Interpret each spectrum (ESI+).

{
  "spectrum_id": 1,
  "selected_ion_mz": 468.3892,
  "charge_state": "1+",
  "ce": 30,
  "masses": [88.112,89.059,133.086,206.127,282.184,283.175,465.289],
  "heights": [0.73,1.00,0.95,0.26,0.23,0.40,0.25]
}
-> Tentative composition C24H54NO7+. Likely class: Organooxygen compounds. (p = 0.77). RT = 1181 s.
Peak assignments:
- 283.175 C12H27O7+ loss of C12H27N

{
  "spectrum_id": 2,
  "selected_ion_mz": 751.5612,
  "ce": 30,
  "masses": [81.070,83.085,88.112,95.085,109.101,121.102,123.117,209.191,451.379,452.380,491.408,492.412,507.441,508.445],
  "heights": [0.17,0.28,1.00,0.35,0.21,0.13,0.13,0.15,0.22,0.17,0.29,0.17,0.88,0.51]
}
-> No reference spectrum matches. No formula scored well. Small ions: 123.117 C9H15+, 109.101 C8H13+, 95.085 C7H11+, 88.112 C5H14N+, 83.085 C6H11+, 81.070 C6H9+. The spectrum may be mixed. RT = 1181 s

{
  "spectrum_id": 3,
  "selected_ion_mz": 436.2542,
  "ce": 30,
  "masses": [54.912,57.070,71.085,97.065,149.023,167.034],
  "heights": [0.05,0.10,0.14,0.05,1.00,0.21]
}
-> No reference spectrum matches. No formula scored well. Small ions: 71.085 C5H11+, 57.070 C4H9+. The spectrum may be mixed. RT = 1181 s

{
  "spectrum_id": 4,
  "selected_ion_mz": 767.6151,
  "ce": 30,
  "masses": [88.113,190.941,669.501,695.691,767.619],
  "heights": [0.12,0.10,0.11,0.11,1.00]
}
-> Composition C47H84NaO6+; not identified further. This scan alone may not settle the call. RT = 1181 s

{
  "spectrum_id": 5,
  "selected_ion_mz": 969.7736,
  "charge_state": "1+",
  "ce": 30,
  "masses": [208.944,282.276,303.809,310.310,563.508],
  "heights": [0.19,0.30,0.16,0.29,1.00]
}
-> Tentative composition C63H102NO6+. What was isolated is the M+1 isotope of that ion. RT = 1182 s

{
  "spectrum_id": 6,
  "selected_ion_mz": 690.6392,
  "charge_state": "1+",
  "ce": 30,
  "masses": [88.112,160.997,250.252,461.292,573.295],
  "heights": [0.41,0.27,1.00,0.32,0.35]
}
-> Composition C44H84NO4+; not identified further. This scan alone may not settle the call. (p = 0.92). RT = 1182 s.
Peak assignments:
- 250.252 C17H32N+
- 88.112 C5H14N+

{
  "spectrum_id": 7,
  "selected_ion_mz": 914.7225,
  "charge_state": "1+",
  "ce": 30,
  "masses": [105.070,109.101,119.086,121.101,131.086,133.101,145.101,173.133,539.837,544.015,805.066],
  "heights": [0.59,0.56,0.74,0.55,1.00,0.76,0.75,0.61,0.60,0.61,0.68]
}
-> Tentative composition C59H96NO6+. RT = 1182 s.
Peak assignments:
- 145.101 C11H13+
- 133.101 C10H13+
- 131.086 C10H11+
- 121.101 C9H13+
- 119.086 C9H11+
- 109.101 C8H13+
- 105.070 C8H9+

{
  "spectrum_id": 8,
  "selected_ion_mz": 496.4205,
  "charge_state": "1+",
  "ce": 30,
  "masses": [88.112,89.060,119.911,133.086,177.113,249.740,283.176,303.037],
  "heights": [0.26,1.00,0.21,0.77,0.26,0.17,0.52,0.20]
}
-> Composition C26H58NO7+; not identified further. This scan alone may not settle the call. (p = 0.96). RT = 1183 s

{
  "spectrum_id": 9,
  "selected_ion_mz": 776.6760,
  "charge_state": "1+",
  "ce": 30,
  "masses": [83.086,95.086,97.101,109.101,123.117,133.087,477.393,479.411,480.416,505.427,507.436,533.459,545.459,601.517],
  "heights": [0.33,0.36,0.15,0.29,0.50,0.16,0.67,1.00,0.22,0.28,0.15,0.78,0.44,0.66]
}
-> Composition C48H90NO6+; not identified further. Likely class: Glycerolipids. (p = 0.99). RT = 1183 s.
Peak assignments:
- 601.517 C39H69O4+ loss of C9H21NO2
- 477.393 C30H53O4+
- 123.117 C9H15+
- 109.101 C8H13+
- 97.101 C7H13+
- 95.086 C7H11+
- 83.086 C6H11+

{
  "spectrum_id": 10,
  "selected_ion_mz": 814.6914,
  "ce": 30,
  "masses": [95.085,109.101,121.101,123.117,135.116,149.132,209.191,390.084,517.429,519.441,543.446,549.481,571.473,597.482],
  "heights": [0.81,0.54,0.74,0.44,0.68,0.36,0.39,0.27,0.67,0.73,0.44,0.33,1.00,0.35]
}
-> Composition C51H92NO6+; not identified further. Likely class: Glycerolipids. (p = 0.99). RT = 1183 s.
Peak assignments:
- 519.441 C33H59O4+
- 209.191 C14H25O+
- 149.132 C11H17+
- 135.116 C10H15+
- 123.117 C9H15+
- 121.101 C9H13+
- 109.101 C8H13+
- 95.085 C7H11+

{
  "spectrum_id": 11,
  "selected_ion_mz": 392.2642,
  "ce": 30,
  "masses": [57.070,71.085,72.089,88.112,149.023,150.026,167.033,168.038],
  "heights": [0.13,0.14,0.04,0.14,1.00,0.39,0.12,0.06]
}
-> Tentative composition C19H38NO7+. Another ion of the same compound would help confirm this. (p = 0.77) The spectrum may be mixed. RT = 1184 s.
Peak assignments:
- 167.033 C8H7O4+
- 149.023 C8H5O3+
- 88.112 C5H14N+
- 71.085 C5H11+
- 57.070 C4H9+

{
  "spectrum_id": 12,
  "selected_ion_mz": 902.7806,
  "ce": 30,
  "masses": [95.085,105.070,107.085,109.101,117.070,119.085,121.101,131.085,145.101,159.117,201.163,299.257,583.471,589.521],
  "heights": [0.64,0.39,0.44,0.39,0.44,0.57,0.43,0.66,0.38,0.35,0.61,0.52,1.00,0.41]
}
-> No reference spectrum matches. No formula scored well. Small ions: 159.117 C12H15+, 145.101 C11H13+, 131.085 C10H11+, 121.101 C9H13+, 119.085 C9H11+, 117.070 C9H9+, 109.101 C8H13+, 107.085 C8H11+, 105.070 C8H9+, 95.085 C7H11+. The spectrum may be mixed. RT = 1184 s

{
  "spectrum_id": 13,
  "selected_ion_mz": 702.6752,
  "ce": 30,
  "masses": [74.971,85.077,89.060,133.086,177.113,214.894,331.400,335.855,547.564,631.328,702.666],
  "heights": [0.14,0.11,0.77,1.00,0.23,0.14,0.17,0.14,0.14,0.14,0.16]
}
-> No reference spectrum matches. No formula scored well. Small ions: 133.086 C6H13O3+, 89.060 C4H9O2+. Possible markers: 133.086 (polyethylene glycol unit), 89.060 (polyethylene glycol unit). The spectrum may be mixed. RT = 1184 s

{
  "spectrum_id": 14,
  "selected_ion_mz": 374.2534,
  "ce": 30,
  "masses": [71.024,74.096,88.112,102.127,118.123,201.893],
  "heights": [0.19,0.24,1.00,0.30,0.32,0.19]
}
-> Tentative composition C19H36NO6+. (p = 0.57) The spectrum may be mixed. RT = 1184 s.
Peak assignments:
- 118.123 C6H16NO+
- 102.127 C6H16N+
- 88.112 C5H14N+
- 74.096 C4H12N+

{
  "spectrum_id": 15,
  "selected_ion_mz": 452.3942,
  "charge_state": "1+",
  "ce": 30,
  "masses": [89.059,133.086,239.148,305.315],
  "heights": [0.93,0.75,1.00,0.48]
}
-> Ion C24H54NO6+, likely [M+NH4]+ of C24H50O6; structure open. (p = 0.72). RT = 1184 s.
Peak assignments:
- 239.148 C10H23O6+
Structure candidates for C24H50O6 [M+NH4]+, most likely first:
- CCCCCCCCCCCCCCOCCOCCOCCOCCOCCO 28%
- something else 72%

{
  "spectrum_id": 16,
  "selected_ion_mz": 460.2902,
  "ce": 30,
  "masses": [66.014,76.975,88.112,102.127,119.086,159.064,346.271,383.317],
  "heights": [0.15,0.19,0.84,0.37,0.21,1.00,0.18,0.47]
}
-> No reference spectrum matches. No formula scored well. Small ions: 119.086 C9H11+, 102.127 C6H16N+, 88.112 C5H14N+. The spectrum may be mixed. RT = 1184 s

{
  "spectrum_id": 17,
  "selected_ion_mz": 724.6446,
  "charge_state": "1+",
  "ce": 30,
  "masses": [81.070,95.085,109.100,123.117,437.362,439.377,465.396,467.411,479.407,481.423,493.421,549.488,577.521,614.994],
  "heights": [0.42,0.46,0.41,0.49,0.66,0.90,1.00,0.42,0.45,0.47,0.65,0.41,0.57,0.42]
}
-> Composition C44H86NO6+; not identified further. Likely class: Glycerolipids. (p = 1.00). RT = 1185 s.
Peak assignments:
- 549.488 C35H65O4+ loss of C9H21NO2
- 481.423 C30H57O4+
- 439.377 C27H51O4+
- 437.362 C27H49O4+
- 123.117 C9H15+
- 109.100 C8H13+
- 95.085 C7H11+
- 81.070 C6H9+

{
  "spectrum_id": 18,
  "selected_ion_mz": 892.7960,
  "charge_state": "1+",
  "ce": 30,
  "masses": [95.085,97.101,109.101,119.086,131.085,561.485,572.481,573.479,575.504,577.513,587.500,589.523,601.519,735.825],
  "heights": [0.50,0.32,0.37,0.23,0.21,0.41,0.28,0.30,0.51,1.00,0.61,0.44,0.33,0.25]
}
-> Tentative composition C55H106NO7+. This scan alone may not settle the call. Some main peaks are unassigned, so the spectrum may be mixed. RT = 1185 s

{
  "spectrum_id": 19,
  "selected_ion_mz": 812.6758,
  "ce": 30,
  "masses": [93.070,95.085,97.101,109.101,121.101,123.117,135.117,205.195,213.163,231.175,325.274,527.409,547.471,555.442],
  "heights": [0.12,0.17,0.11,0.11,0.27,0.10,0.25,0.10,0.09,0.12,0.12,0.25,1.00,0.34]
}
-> Tentative composition C51H90NO6+. RT = 1185 s.
Peak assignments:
- 547.471 C35H63O4+
- 527.409 C34H55O4+
- 325.274 C20H37O3+
- 213.163 C16H21+
- 205.195 C15H25+
- 135.117 C10H15+
- 123.117 C9H15+
- 121.101 C9H13+
- 109.101 C8H13+
- 97.101 C7H13+
- 95.085 C7H11+
- 93.070 C7H9+

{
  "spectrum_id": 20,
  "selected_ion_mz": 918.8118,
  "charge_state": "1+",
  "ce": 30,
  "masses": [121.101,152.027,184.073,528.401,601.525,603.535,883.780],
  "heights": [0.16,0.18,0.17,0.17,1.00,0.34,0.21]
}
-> Tentative composition C57H108NO7+. This scan alone may not settle the call. (p = 0.88). RT = 1185 s.
Peak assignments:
- 603.535 C39H71O4+
- 184.073 C9H12O4+•
- 121.101 C9H13+

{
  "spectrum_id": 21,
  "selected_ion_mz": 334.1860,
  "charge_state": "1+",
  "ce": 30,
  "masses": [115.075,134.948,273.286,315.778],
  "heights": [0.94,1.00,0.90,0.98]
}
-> Tentative composition C15H28NO7+. This scan alone may not settle the call. Some main peaks are unassigned, so the spectrum may be mixed. RT = 1185 s

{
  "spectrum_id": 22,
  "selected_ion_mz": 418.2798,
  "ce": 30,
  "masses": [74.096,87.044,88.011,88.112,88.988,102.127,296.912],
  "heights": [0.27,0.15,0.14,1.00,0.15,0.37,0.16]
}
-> Tentative composition C21H40NO7+. This scan alone may not settle the call. (p = 0.83). RT = 1185 s.
Peak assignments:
- 102.127 C6H16N+
- 88.988 C2HO4+
- 88.112 C5H14N+
- 87.044 C4H7O2+
- 74.096 C4H12N+

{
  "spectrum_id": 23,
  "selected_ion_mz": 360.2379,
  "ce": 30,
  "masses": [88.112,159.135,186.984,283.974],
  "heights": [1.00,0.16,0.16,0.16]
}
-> Tentative composition C18H34NO6+. This scan alone may not settle the call. (p = 0.86). RT = 1185 s.
Peak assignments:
- 88.112 C5H14N+

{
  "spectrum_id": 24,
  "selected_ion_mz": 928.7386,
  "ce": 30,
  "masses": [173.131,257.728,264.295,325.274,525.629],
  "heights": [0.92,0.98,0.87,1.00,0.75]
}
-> Tentative composition C60H98NO6+. RT = 1186 s

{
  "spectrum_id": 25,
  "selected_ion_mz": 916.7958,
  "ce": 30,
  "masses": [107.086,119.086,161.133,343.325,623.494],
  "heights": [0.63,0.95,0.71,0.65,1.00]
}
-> Tentative composition C57H106NO7+. This scan alone may not settle the call. (p = 0.72) The spectrum may be mixed. RT = 1186 s.
Peak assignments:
- 161.133 C12H17+
- 119.086 C9H11+
- 107.086 C8H11+

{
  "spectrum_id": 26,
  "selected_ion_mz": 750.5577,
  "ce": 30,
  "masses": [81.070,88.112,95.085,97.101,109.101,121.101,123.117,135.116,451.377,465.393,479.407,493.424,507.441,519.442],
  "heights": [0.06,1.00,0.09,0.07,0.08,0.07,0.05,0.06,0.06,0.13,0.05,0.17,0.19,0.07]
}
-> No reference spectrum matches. No formula scored well. Small ions: 135.116 C10H15+, 121.101 C9H13+, 109.101 C8H13+, 97.101 C7H13+, 95.085 C7H11+, 88.112 C5H14N+, 81.070 C6H9+. The spectrum may be mixed. RT = 1186 s

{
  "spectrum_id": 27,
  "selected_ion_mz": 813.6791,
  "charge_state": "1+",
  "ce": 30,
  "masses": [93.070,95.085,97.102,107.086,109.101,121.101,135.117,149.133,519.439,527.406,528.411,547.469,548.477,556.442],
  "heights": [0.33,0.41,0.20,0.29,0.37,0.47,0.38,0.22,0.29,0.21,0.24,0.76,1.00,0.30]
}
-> Tentative composition C51H90NO6+. Likely class: Glycerolipids. What was isolated is the M+1 isotope of that ion. (p = 0.89). RT = 1187 s

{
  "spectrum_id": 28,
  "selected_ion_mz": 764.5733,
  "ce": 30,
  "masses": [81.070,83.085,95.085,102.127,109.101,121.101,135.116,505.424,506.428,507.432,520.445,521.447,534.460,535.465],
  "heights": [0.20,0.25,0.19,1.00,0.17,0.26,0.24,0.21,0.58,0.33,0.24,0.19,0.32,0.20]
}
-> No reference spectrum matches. No formula scored well. Small ions: 135.116 C10H15+, 121.101 C9H13+, 109.101 C8H13+, 102.127 C6H16N+, 95.085 C7H11+, 83.085 C6H11+, 81.070 C6H9+. The spectrum may be mixed. RT = 1187 s

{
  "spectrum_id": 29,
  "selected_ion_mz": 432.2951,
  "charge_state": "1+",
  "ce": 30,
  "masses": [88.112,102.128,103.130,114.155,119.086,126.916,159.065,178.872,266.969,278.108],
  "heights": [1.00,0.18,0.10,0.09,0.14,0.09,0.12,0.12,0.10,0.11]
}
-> Tentative composition C22H42NO7+. (p = 0.72). RT = 1187 s.
Peak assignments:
- 159.065 C7H11O4+
- 119.086 C9H11+
- 102.128 C6H16N+
- 88.112 C5H14N+
Structure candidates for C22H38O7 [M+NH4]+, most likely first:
- Ascorbyl palmitate, CCCCCCCCCCCCCCCC(=O)OCC(O)C1OC(=O)C(O)=C1O 14%
- something else 86%

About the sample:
Organism or sample type: Caenorhabditis elegans
Instrument: Thermo Orbitrap ID-X Tribrid
Genotype: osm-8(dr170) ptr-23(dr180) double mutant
Medium: NGM plates with OP50, 51 mM NaCl
Time: day 1 adult
Method: positive mode lipidomics, C18
Material: whole worms (day 1 adults)
This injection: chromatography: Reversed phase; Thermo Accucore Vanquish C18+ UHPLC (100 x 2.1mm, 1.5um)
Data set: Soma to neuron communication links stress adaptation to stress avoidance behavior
